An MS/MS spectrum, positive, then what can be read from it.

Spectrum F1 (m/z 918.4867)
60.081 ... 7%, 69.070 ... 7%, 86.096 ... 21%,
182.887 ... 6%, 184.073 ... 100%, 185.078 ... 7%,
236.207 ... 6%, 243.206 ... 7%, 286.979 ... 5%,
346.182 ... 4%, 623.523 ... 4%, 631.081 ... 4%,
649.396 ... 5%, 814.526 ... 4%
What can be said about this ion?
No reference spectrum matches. No confident formula. Fragments with one fitting formula: 86.096 C5H12N+, 69.070 C5H9+, 60.081 C3H10N+. RT = 897 s

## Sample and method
Organism: Tunicata
Mass spectrometer: 6545 Q-TOF LC/MS
Preparation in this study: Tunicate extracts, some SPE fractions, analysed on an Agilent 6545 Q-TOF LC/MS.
Material: tunicate
Method: Agilent 6545 Q-TOF LC/MS
Data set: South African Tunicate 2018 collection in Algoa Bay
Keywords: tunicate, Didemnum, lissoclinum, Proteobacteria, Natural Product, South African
